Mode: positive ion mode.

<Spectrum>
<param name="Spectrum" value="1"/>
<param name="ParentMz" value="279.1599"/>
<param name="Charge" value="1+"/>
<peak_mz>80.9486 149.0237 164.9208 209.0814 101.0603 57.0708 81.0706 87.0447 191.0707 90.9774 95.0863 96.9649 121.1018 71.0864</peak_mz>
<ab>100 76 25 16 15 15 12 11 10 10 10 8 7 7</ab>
<label>"" "C8H5O3+" "" "C11H13O4+ (C5H10 lost)" "C5H9O2+" "C4H9+" "C6H9+" "C4H7O2+" "C11H11O3+ (C5H12O lost)" "" "C7H11+" "" "C9H13+" "C5H11+"</label>
</Spectrum>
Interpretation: C16H23O4+; most likely C16H22O4 as [M+H]+. No structure assigned. Class: Benzene and substituted derivatives. Estimated probability 0.87. The spectrum may be mixed. Elutes at 34.7 min. CE 27.5.
Candidates for C16H22O4 [M+H]+, with the chance of each: Dibutyl phthalate, CCCCOC(=O)c1ccccc1C(=O)OCCCC: 0.13; Diisobutyl phthalate, CC(C)COC(=O)c1ccccc1C(=O)OCC(C)C: 0.05; O=C1CCC2(CC1)OOC1(O2)C2CC3CC(C2)CC1C3: 0.04; MEHP, CCCCC(CC)COC(=O)c1ccccc1C(=O)O: 0.03; none of these: 0.75

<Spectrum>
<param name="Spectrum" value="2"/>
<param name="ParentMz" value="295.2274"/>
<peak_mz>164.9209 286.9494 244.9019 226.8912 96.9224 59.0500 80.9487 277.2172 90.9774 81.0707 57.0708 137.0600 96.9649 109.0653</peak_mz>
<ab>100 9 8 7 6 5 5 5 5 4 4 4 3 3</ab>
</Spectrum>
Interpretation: Best ion formula, uncertain: C18H31O3+. Some main peaks are unassigned, so the spectrum may be mixed. The spectrum may be mixed. Elutes at 34.8 min. CE 27.5.

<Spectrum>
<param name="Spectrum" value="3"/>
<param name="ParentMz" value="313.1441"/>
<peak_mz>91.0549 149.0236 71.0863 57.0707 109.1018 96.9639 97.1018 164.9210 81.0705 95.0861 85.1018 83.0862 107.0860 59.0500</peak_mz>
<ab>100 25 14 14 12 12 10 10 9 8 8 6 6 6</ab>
<label>"C7H7+" "C8H5O3+" "C5H11+" "C4H9+" "C8H13+" "" "C7H13+" "" "C6H9+" "C7H11+" "C6H13+" "C6H11+" "C8H11+" "C3H7O+"</label>
</Spectrum>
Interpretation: Likely Benzyl butyl phthalate, CCCCOC(=O)c1ccccc1C(=O)OCc1ccccc1 or a close isomer (C19H20O4, [M+H]+). Class: Benzene and substituted derivatives. Estimated probability 0.81. The spectrum may be mixed. Elutes at 34.9 min. CE 27.5.
Candidates for C19H20O4 [M+H]+, with the chance of each: Benzyl butyl phthalate, CCCCOC(=O)c1ccccc1C(=O)OCc1ccccc1: 0.17; none of these: 0.83

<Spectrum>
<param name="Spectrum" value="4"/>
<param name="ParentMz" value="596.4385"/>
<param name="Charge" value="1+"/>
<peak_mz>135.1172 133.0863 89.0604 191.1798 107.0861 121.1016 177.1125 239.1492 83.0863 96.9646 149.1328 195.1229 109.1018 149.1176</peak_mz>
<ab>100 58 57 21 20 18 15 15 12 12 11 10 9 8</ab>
<label>"C10H15+" "C6H13O3+" "C4H9O2+" "C14H23+" "C8H11+" "C9H13+" "C8H17O4+" "C10H23O6+" "C6H11+" "" "C11H17+" "C8H19O5+" "C8H13+" "C7H17O3+"</label>
</Spectrum>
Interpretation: Best ion formula, uncertain: C30H62NO10+. Estimated probability 0.52. Elutes at 34.8 min. CE 27.5.

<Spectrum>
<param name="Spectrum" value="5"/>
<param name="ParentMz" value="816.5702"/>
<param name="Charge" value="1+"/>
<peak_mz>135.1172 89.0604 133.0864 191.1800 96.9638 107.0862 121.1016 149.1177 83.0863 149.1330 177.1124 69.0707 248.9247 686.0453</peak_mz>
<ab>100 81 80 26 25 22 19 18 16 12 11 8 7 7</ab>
<label>"C10H15+" "C4H9O2+" "C6H13O3+" "C14H23+" "" "C8H11+" "C9H13+" "C7H17O3+" "C6H11+" "C11H17+" "C8H17O4+" "C5H9+" "" ""</label>
</Spectrum>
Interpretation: Best ion formula, uncertain: C40H82NO15+. The call may need more than this one scan. Estimated probability 0.83. Elutes at 34.8 min. CE 27.5.
Candidates for C40H78O15 [M+NH4]+, with the chance of each: CCCCCCCC(=O)OCCOCCOCCOCCOCCOCCOCCOCCOCCOCCOCCOCCOC(=O)CCCCCCC: 0.31; CCCCCCCCCC(=O)OCCOCCOCCOCCOCCOCCOCCOCCOCCOCCOCCOCCOC(=O)CCCCC: 0.08; CCCCC(CC)C(=O)OCCOCCOCCOCCOCCOCCOCCOCCOCCOCCOCCOCCOC(=O)C(CC)CCCC: 0.08; CCCCCCCC(=O)OCCOCCOCCOCCOCCOCCOCCOCCOCCOCCOCCOCCOC(=O)C(CC)CCCC: 0.06; none of these: 0.47

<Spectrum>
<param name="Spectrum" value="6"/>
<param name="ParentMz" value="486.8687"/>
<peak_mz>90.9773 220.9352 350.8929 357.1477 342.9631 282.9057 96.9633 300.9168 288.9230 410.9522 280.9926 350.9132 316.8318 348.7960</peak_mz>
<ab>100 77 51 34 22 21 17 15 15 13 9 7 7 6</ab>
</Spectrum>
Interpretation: Reads as inorganic or metal-containing ion. Estimated probability 0.80. Elutes at 34.8 min. CE 27.5.

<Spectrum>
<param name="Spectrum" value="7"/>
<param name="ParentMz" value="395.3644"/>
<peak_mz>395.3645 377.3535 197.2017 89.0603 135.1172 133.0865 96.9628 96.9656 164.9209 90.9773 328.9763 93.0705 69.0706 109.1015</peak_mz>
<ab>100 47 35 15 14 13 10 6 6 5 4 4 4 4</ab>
<label>"C24H47N2O2+ precursor" "C24H45N2O+ (H2O lost)" "C12H25N2+" "" "C10H15+" "" "" "" "" "" "" "C7H9+" "C5H9+" "C8H13+"</label>
</Spectrum>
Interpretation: Best ion formula, uncertain: C24H47N2O2+. Estimated probability 0.72. The spectrum may be mixed. Elutes at 34.9 min. CE 27.5.

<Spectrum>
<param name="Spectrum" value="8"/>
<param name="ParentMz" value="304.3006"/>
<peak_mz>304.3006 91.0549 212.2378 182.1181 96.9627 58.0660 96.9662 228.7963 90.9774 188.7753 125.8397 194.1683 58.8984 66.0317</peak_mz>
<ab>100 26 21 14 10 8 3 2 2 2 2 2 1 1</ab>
<label>"C21H38N+ precursor" "C7H7+" "C14H30N+ (C7H8 lost)" "" "" "C3H8N+" "" "" "" "" "" "" "" ""</label>
</Spectrum>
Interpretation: [M]+ of C21H38N; a weak lead is Benzododecinium, CCCCCCCCCCCC[N+](C)(C)Cc1ccccc1 or something close to it. The call may need more than this one scan. Estimated probability 0.60. Elutes at 34.9 min. CE 27.5.
Candidates for C21H38N [M]+, with the chance of each: Benzododecinium, CCCCCCCCCCCC[N+](C)(C)Cc1ccccc1: 0.60; none of these: 0.40

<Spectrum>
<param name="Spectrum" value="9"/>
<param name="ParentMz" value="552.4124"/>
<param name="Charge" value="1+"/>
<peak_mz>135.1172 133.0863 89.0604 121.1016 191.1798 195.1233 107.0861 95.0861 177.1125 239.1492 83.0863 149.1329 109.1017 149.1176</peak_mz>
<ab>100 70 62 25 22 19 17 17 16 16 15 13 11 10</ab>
<label>"C10H15+" "C6H13O3+" "C4H9O2+" "C9H13+" "C14H23+" "C8H19O5+" "C8H11+" "C7H11+" "C8H17O4+" "C10H23O6+" "C6H11+" "C11H17+" "C8H13+" "C7H17O3+"</label>
</Spectrum>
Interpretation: Best ion formula, uncertain: C28H58NO9+. Estimated probability 0.64. Elutes at 34.8 min. CE 27.5.

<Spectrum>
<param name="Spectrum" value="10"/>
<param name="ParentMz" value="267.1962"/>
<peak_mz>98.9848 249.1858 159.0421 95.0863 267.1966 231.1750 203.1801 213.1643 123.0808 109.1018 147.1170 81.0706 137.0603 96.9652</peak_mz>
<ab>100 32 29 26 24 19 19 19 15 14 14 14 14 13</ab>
<label>"" "C16H25O2+ (H2O lost)" "" "C7H11+" "C16H27O3+ precursor" "C16H23O+ (2 H2O lost)" "C15H23+ (CH2O2 + H2O lost)" "C16H21+ (3 H2O lost)" "C8H11O+" "C8H13+" "C11H15+" "C6H9+" "C8H9O2+" ""</label>
</Spectrum>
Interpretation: Ion formula C16H27O3+; adduct and structure open. Estimated probability 0.96. Elutes at 34.8 min. CE 27.5.

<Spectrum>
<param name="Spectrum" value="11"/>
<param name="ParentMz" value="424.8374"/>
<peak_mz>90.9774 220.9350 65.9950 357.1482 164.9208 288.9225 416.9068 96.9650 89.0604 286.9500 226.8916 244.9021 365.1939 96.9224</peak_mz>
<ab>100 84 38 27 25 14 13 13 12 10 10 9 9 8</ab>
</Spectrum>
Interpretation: Reads as inorganic or metal-containing ion. Estimated probability 0.80. The spectrum may be mixed. Elutes at 34.8 min. CE 27.5.

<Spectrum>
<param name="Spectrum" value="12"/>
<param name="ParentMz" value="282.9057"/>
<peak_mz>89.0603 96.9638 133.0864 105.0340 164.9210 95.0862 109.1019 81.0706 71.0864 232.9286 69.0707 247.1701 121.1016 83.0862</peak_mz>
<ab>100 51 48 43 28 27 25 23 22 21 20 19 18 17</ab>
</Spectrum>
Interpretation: By mass alone: 81.0706 C6H9+. The spectrum may be mixed. Elutes at 34.9 min. CE 27.5.

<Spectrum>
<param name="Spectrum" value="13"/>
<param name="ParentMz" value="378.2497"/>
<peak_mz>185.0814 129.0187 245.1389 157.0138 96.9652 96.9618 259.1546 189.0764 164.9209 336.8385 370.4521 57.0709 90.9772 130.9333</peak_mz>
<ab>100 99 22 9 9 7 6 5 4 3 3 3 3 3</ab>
<label>"C9H13O4+" "C5H5O4+" "C12H21O5+" "C6H5O5+" "" "" "C13H23O5+" "C8H13O5+" "" "" "" "" "" ""</label>
</Spectrum>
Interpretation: [M+NH4]+ of C18H32O7, probably Tributyl citrate, CCCCOC(=O)CC(O)(CC(=O)OCCCC)C(=O)OCCCC. Class: Carboxylic acids and derivatives. Estimated probability 0.72. Elutes at 34.8 min. CE 27.5.
Candidates for C18H32O7 [M+NH4]+, with the chance of each: Tributyl citrate, CCCCOC(=O)CC(O)(CC(=O)OCCCC)C(=O)OCCCC: 0.72; tris(2-methylpropyl) 2-hydroxypropane-1,2,3-tricarboxylate, CC(C)COC(=O)CC(O)(CC(=O)OCC(C)C)C(=O)OCC(C)C: 0.05; dibutyl 2-(1-butylperoxyethenyl)-2-hydroxybutanedioate, C=C(OOCCCC)C(O)(CC(=O)OCCCC)C(=O)OCCCC: 0.03; none of these: 0.20

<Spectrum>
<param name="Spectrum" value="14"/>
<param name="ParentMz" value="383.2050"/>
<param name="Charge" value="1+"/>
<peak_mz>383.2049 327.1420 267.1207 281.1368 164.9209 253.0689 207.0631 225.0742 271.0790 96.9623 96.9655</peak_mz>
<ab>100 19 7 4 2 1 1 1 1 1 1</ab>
<label>"C18H32NaO7+ precursor" "C14H24NaO7+ (C4H8 lost)" "C12H20NaO5+" "C13H22NaO5+" "" "C10H14NaO6+" "C9H12NaO4+" "C9H14NaO5+" "C10H16NaO7+" "" ""</label>
</Spectrum>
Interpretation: [M+Na]+ of C18H32O7, probably Tributyl citrate, CCCCOC(=O)CC(O)(CC(=O)OCCCC)C(=O)OCCCC. Class: Carboxylic acids and derivatives. Estimated probability 0.88. Elutes at 34.9 min. CE 27.5.
Candidates for C18H32O7 [M+Na]+, with the chance of each: Tributyl citrate, CCCCOC(=O)CC(O)(CC(=O)OCCCC)C(=O)OCCCC: 0.88; tris(2-methylpropyl) 2-hydroxypropane-1,2,3-tricarboxylate, CC(C)COC(=O)CC(O)(CC(=O)OCC(C)C)C(=O)OCC(C)C: 0.06; none of these: 0.06

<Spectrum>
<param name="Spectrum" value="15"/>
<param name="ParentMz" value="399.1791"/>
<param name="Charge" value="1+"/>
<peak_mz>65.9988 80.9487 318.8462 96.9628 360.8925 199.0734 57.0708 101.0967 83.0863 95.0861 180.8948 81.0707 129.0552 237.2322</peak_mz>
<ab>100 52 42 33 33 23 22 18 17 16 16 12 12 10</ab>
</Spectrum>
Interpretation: Ion formula C18H32KO7+; adduct and structure open. Another ion of the same compound would help confirm this. Some main peaks are unassigned, so the spectrum may be mixed. Elutes at 34.8 min. CE 27.5.

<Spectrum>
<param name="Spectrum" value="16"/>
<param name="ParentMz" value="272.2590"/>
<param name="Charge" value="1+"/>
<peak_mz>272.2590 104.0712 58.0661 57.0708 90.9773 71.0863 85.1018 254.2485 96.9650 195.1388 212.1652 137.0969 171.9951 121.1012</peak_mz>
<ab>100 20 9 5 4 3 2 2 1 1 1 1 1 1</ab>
<label>"C16H34NO2+ precursor" "C4H10NO2+" "C3H8N+" "C4H9+" "" "C5H11+" "C6H13+" "C16H32NO+ (H2O lost)" "" "" "" "C9H13O+" "" "C9H13+"</label>
</Spectrum>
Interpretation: Likely 2-(Dodecyldimethylammonio)acetate, CCCCCCCCCCCC[N+](C)(C)CC(=O)[O-] or a close isomer (C16H33NO2, [M+H]+). Estimated probability 0.72. Elutes at 34.8 min. CE 27.5.
Candidates for C16H33NO2 [M+H]+, with the chance of each: 2-(Dodecyldimethylammonio)acetate, CCCCCCCCCCCC[N+](C)(C)CC(=O)[O-]: 0.72; none of these: 0.28

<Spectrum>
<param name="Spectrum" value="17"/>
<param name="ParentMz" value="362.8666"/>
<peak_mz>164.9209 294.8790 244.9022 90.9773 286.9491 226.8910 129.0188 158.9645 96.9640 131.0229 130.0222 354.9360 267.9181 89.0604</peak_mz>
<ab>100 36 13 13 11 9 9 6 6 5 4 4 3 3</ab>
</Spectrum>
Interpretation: Reads as inorganic or metal-containing ion. Estimated probability 0.80. Elutes at 34.9 min. CE 27.5.

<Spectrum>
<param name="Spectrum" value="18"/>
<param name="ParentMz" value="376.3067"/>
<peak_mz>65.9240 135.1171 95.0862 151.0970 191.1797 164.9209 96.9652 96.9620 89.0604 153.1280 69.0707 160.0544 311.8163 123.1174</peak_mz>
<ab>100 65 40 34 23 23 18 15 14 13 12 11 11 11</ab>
<label>"" "C10H15+" "C7H11+" "C6H15O4+" "C14H23+" "" "" "" "" "C10H17O+" "C5H9+" "" "" "C9H15+"</label>
</Spectrum>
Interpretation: C20H42NO5+; most likely C20H38O5 as [M+NH4]+. No structure assigned. This scan alone may not settle the call. Estimated probability 0.72. Elutes at 34.8 min. CE 27.5.

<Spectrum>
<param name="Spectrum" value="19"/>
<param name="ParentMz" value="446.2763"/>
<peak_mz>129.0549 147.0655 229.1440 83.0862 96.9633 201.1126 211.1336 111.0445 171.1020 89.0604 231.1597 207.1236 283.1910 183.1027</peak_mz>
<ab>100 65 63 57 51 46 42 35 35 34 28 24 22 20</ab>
<label>"C6H9O3+" "C6H11O4+" "C12H21O4+" "C6H11+" "" "C10H17O4+" "C12H19O3+" "C6H7O2+" "C9H15O3+" "C4H9O2+" "C12H23O4+" "C9H19O5+" "C16H27O4+" "C10H15O3+"</label>
</Spectrum>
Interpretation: C22H40NO8+; most likely C22H36O8 as [M+NH4]+. No structure assigned. Estimated probability 0.77. Elutes at 34.7 min. CE 27.5.
Candidates for C22H36O8 [M+NH4]+, with the chance of each: O=C1CCCCC(=O)OCCCCOC(=O)CCCCC(=O)OCCCCCCO1 (in silico): 0.10; CC1(C)COC(=O)CCCCC(=O)OCC(C)(C)COC(=O)CCCCC(=O)OC1: 0.06; none of these: 0.84

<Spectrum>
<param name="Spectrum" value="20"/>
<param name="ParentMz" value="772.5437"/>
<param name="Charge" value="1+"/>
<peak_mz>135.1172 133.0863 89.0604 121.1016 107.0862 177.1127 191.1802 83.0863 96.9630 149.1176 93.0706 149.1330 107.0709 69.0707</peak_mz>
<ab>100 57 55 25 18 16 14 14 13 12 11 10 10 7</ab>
<label>"C10H15+" "C6H13O3+" "C4H9O2+" "C9H13+" "C8H11+" "C8H17O4+" "C14H23+" "C6H11+" "" "C7H17O3+" "C7H9+" "C11H17+" "C4H11O3+" "C5H9+"</label>
</Spectrum>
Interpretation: Best ion formula, uncertain: C38H78NO14+. The call may need more than this one scan. Estimated probability 0.80. Elutes at 34.9 min. CE 27.5.

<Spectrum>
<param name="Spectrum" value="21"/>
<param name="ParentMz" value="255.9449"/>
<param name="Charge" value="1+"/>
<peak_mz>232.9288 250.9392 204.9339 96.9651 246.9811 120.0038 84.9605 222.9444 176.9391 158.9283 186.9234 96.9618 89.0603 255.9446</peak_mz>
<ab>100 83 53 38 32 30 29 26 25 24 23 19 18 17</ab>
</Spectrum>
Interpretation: Reads as inorganic or metal-containing ion. Estimated probability 0.80. Elutes at 34.7 min. CE 27.5.

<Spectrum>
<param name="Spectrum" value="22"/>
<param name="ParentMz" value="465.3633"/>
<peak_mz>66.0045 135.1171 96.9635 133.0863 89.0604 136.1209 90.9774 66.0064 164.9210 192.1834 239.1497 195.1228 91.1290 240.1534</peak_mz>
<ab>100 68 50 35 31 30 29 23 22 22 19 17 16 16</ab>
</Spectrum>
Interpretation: By mass alone: 135.1171 C10H15+, 133.0863 C6H13O3+, 89.0604 C4H9O2+. Elutes at 34.7 min. CE 27.5.

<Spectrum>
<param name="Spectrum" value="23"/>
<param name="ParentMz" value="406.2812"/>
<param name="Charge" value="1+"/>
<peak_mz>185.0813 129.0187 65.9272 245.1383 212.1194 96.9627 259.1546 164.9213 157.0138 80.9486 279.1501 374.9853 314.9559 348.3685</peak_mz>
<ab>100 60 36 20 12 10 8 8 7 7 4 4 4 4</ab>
<label>"C9H13O4+" "C5H5O4+" "" "C12H21O5+" "C15H16O+•" "" "C13H23O5+" "" "C6H5O5+" "" "" "" "" ""</label>
</Spectrum>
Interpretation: [M+NH4]+ of C20H36O7; a weak lead is CCCCCCOC(=O)C(O)(CC(=O)OCCCC)CC(=O)OCCCC or something close to it. Class: Carboxylic acids and derivatives. Estimated probability 0.52. Elutes at 34.8 min. CE 27.5.
Candidates for C20H36O7 [M+NH4]+, with the chance of each: CCCCCCOC(=O)C(O)(CC(=O)OCCCC)CC(=O)OCCCC: 0.23; CCCCCCOC(=O)CC(O)(CC(=O)OCCCC)C(=O)OCCCC (in silico): 0.07; none of these: 0.70

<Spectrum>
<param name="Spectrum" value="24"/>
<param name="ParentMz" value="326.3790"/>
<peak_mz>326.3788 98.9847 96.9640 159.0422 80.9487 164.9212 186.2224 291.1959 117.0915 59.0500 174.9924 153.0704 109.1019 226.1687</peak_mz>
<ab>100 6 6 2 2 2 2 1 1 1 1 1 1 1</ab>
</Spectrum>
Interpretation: Best ion formula, uncertain: C22H48N+. Elutes at 34.8 min. CE 27.5.

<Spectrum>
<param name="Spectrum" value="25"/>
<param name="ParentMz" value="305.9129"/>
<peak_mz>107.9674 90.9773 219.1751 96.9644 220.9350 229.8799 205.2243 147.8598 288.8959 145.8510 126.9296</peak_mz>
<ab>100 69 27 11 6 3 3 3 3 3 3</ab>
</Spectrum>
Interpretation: Reads as inorganic or metal-containing ion. Estimated probability 0.80. Elutes at 34.9 min. CE 27.5.

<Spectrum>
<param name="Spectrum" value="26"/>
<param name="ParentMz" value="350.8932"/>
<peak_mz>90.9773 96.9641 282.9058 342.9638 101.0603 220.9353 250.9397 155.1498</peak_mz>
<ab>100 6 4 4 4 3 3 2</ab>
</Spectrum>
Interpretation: Reads as inorganic or metal-containing ion. Estimated probability 0.80. Elutes at 34.9 min. CE 27.5.

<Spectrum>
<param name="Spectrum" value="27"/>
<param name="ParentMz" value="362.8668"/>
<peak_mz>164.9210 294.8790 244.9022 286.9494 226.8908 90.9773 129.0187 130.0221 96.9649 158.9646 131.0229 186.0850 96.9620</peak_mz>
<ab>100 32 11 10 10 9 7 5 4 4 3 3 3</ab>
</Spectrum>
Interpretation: Reads as inorganic or metal-containing ion. Estimated probability 0.80. Elutes at 34.7 min. CE 27.5.

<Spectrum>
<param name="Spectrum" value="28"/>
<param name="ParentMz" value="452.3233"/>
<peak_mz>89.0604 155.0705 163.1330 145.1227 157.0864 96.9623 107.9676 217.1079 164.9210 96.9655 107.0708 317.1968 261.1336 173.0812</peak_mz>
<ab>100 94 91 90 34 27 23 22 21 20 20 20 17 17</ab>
<label>"C4H9O2+" "C8H11O3+" "C8H19O3+" "C8H17O2+" "C8H13O3+" "" "" "C10H17O5+" "" "" "C4H11O3+" "" "" "C8H13O4+"</label>
</Spectrum>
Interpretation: [M+NH4]+ of C22H42O8; best candidate, uncertain: Bis[2-(2-butoxyethoxy)ethyl] hexandioate, CCCCOCCOCCOC(=O)CCCCC(=O)OCCOCCOCCCC. Estimated probability 0.69. Elutes at 34.8 min. CE 27.5.
Candidates for C22H42O8 [M+NH4]+, with the chance of each: Bis[2-(2-butoxyethoxy)ethyl] hexandioate, CCCCOCCOCCOC(=O)CCCCC(=O)OCCOCCOCCCC: 0.69; none of these: 0.31

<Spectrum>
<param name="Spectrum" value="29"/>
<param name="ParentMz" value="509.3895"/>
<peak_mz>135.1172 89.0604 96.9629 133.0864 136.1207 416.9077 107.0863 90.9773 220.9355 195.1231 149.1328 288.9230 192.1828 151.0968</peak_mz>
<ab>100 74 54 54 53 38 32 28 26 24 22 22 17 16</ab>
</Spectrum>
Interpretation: Best ion formula, uncertain: C26H54NO8+. The selected precursor is its M+1 isotope peak. Elutes at 34.9 min. CE 27.5.

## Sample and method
Sample origin: Homo sapiens
MS platform: Thermo Q Exactive Orbitrap
Clinical group: healthy
Extract: acetonitrile phase (polar lipids)
Material: adipose tissue
Sample: chromatography: Reversed phase; Thermo Accucore C18 (150 x 2.1mm,2.6um); sample source: Gluteal WAT; extraction phase: ACN
Title: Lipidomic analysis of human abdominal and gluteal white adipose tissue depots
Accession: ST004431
